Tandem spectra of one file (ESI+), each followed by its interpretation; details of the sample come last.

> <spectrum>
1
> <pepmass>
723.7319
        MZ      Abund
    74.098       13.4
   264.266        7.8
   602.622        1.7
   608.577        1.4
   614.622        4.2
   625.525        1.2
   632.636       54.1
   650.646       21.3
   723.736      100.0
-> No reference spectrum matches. Ranked ion formulas (unconfirmed): C46H95N2O3+ (27% of fragment height). tR 535 s.

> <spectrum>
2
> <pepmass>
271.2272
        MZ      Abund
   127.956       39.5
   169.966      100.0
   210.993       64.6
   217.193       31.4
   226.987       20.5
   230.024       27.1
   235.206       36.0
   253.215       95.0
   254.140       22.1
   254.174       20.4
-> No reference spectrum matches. No formula scored well. Neutral losses: H2O to 253.215, 2 H2O to 235.206. tR 948 s.

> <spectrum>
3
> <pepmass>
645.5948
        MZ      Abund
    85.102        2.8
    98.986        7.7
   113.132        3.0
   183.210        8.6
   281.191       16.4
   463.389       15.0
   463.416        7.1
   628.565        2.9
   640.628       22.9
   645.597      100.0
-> Composition C39H82O4P+; not identified further. This scan alone may not settle the call. tR 550 s.

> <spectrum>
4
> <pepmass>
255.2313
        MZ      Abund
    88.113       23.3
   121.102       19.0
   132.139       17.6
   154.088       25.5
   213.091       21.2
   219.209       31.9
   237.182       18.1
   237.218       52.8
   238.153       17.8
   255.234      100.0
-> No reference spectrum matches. No formula scored well. Neutral losses: 2 H2O to 219.209. tR 1075 s.

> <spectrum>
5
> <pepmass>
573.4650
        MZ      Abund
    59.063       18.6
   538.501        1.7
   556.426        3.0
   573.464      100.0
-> Composition C35H66KO3+; not identified further. Another ion of the same compound would help confirm this. tR 468 s.

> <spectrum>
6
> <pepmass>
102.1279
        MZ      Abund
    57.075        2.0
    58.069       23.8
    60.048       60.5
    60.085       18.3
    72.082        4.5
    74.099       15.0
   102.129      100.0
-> Best ion formula, uncertain: C6H16N+. tR 504 s.

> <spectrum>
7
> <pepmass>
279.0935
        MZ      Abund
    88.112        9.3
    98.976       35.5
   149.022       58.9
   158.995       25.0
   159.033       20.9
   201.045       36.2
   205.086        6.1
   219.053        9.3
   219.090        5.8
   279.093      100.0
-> Composition C18H16OP+; not identified further. Much of the strong signal is not assigned to this ion. tR 463 s.

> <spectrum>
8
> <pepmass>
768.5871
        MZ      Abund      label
   363.289        1.3 C23H39O3+
   377.304       11.5 C24H41O3+
   378.273        2.9
   391.322        6.6 C25H43O3+
   392.294        6.0
   500.313        1.1 C26H47NO6P+
   627.547       13.9 C38H76O4P+
   653.548        1.1
   709.515        1.1 C41H74O7P+ (C3H9N lost)
   768.585      100.0 precursor
-> Best ion formula, uncertain: C44H83NO7P+. Likely class: Glycerophospholipids. tR 463 s.

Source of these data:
Run type: pooled QC
Study: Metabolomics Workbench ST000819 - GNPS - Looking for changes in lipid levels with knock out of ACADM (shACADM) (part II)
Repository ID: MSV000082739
